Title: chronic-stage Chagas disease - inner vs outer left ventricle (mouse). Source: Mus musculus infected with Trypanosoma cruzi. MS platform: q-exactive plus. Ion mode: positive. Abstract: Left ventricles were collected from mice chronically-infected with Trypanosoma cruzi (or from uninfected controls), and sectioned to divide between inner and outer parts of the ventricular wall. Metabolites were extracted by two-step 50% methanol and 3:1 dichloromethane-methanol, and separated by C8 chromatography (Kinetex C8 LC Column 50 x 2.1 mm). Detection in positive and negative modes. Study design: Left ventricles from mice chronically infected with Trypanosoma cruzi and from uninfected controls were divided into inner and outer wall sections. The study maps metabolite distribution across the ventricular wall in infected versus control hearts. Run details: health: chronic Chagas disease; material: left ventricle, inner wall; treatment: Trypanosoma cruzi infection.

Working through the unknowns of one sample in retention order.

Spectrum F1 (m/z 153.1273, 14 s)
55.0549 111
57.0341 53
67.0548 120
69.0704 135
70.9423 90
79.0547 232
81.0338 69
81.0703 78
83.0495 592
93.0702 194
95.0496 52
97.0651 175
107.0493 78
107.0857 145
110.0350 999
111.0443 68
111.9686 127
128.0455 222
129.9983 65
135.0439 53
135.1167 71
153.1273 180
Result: Composition C10H17O+; not identified further.
Peaks: 153.1273 C10H17O+ precursor | 135.1167 C10H15+ loss of H2O | 107.0857 C8H11+ loss of C2H6O | 97.0651 C6H9O+ loss of C4H8 | 95.0496 C6H7O+ loss of C4H10 | 93.0702 C7H9+ loss of C3H8O | 83.0495 C5H7O+ loss of C5H10 | 81.0703 C6H9+ loss of C4H8O | 81.0338 C5H5O+ loss of C5H12 | 79.0547 C6H7+ loss of C4H10O | 69.0704 C5H9+ loss of C5H8O | 67.0548 C5H7+ loss of C5H10O | 57.0341 C3H5O+ loss of C7H12 | 55.0549 C4H7+ loss of C6H10O

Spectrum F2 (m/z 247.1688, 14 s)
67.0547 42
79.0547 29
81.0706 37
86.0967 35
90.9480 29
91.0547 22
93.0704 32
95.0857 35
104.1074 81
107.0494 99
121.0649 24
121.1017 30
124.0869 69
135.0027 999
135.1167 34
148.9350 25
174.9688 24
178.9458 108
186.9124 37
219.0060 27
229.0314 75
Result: Composition C16H23O2+; not identified further. This scan alone may not settle the call. Much of the strong signal is not assigned to this ion.

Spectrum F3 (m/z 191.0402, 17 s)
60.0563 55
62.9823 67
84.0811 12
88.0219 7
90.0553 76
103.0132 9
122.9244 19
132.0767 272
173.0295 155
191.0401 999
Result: Precursor loses H2O to 173.0295. No confident formula. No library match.

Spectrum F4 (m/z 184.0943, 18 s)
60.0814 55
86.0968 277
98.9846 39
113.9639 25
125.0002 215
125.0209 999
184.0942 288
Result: [M+Na]+ of C7H15NO3; best candidate, uncertain: Carnitine, C[N+](C)(C)CC(O)CC(=O)O.
Peaks: 184.0942 C7H15NNaO3+ precursor | 125.0209 C4H6NaO3+ loss of C3H9N | 86.0968 C5H12N+ loss of C2H3NaO3 | 60.0814 C3H10N+
Ranked candidates for C7H16NO3 [M+Na]+: 64% Carnitine, C[N+](C)(C)CC(O)CC(=O)O | 36% none of these

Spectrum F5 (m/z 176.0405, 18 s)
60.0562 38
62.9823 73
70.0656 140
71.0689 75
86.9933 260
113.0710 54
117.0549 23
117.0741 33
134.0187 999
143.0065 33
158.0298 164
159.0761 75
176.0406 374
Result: Precursor loses H2O to 158.0298. No confident formula. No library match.

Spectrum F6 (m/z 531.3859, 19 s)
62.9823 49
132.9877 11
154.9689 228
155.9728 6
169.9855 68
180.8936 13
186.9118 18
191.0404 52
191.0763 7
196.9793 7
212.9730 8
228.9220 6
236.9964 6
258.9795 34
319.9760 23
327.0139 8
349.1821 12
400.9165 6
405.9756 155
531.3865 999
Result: Composition C27H56NaO8+; not identified further. This ion alone may not settle the call.

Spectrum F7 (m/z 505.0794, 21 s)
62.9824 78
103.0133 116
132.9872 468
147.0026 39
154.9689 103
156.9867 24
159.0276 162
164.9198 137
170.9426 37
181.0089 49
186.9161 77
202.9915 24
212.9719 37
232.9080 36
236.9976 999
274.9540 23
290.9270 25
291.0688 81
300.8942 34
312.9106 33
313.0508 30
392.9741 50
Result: Reads as inorganic or metal-containing ion.

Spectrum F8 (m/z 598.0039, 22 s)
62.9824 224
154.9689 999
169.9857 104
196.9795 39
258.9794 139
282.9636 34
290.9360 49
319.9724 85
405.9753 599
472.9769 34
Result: Reads as inorganic or metal-containing ion.

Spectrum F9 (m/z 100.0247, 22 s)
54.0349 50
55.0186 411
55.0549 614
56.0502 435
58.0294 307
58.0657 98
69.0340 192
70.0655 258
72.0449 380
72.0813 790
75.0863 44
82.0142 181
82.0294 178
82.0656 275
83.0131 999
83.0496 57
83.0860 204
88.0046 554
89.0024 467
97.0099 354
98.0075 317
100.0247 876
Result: Precursor loses H2O to 82.0142. No confident formula. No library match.

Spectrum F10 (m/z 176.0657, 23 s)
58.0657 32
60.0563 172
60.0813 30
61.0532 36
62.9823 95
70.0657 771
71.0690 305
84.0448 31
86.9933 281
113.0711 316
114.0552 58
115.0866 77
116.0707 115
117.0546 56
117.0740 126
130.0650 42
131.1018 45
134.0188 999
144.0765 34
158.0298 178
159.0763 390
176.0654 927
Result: Precursor loses C3H6 to 134.0188. Fragments with one fitting formula: 113.0711 C5H9N2O+. No confident formula. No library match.

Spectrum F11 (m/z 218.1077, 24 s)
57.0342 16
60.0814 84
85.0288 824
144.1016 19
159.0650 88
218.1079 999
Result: Fragments with one fitting formula: 60.0814 C3H10N+. No confident formula. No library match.

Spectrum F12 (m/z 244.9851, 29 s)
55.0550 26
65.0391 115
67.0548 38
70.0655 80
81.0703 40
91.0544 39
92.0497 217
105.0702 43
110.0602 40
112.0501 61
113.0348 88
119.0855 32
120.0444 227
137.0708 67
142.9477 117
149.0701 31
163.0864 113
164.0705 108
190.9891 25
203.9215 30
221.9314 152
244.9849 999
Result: Fragments with one fitting formula: 65.0391 C5H5+. No confident formula. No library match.

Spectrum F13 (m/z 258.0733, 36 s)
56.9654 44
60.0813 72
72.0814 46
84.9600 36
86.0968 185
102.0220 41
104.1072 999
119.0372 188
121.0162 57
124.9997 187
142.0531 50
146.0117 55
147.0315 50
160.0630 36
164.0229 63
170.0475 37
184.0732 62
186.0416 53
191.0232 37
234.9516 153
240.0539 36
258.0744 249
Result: [M+K]+ of C9H17NO5, probably pantothenic acid, CC(C)(CO)C(O)C(=O)NCCC(=O)O. This ion alone may not settle the call.
Peaks: 258.0744 C9H17KNO5+ precursor | 184.0732 C7H15KNO2+ loss of C2H2O3 | 124.9997 C4H6KO2+ | 119.0372 C7H5NO+• | 104.1072 C5H14NO+ | 86.0968 C5H12N+ | 72.0814 C4H10N+ | 60.0813 C3H10N+

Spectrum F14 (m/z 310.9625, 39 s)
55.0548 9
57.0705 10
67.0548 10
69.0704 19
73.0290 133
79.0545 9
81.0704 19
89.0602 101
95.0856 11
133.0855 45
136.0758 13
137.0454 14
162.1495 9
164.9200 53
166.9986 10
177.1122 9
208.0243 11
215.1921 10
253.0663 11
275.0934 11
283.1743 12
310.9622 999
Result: Fragments with one fitting formula: 95.0856 C7H11+, 89.0602 C4H9O2+, 81.0704 C6H9+, 79.0545 C6H7+, 73.0290 C3H5O2+, 69.0704 C5H9+, 67.0548 C5H7+, 57.0705 C4H9+, 55.0548 C4H7+. No confident formula. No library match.

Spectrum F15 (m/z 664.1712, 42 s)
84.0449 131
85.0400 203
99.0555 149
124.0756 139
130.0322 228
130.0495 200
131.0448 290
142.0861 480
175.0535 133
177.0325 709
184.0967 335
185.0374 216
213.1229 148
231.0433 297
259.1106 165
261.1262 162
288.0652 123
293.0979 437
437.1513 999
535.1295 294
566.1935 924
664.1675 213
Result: Precursor loses C5H7NO3 to 535.1295. Fragments with one fitting formula: 130.0495 C5H8NO3+, 99.0555 C4H7N2O+, 85.0400 C3H5N2O+, 84.0449 C4H6NO+. No confident formula. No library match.

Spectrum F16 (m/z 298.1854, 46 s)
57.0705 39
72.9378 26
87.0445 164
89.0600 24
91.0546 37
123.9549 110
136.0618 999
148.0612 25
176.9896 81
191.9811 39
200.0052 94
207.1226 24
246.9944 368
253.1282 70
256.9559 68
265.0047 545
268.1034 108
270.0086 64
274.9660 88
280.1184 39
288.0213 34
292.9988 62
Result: Tentative composition C12H28NO7+. The call may need more than this one scan.

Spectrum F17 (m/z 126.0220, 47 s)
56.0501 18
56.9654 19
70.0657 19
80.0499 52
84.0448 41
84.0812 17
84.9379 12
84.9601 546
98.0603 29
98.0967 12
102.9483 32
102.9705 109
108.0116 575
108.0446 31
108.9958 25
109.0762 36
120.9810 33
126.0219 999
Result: [M+H]+ of C2H7NO3S: Taurine, NCCS(=O)(=O)O, or an isomer much like it.

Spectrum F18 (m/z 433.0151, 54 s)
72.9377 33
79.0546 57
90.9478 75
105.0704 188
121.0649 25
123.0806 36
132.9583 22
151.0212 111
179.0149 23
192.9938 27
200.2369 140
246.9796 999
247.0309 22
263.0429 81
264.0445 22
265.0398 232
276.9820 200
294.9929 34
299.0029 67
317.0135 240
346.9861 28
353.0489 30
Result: Fragments with one fitting formula: 105.0704 C8H9+, 79.0546 C6H7+. No confident formula. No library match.

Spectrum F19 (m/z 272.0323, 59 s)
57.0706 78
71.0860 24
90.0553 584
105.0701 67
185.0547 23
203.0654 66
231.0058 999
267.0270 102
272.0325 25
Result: Fragments with one fitting formula: 105.0701 C8H9+, 90.0553 C3H8NO2+, 57.0706 C4H9+. Candidate ion formulas, none certain: C11H11ClNO5+, score 0.17. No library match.

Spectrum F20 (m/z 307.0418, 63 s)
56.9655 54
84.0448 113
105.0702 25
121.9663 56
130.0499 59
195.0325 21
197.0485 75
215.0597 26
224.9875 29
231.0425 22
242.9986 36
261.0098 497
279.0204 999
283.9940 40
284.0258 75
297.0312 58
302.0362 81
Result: Reads as metal adduct ion.

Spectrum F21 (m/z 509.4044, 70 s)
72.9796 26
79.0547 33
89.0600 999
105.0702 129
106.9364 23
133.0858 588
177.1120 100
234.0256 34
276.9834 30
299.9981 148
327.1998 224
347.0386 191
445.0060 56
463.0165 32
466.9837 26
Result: Tentative composition C27H57O8+. This ion alone may not settle the call.
Peaks: 105.0702 C8H9+

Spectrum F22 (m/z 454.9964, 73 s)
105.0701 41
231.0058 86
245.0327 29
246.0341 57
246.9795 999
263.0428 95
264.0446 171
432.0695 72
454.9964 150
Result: Candidate ion formulas, none certain: C9H14N4NaO12P2+, score 0.47. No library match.
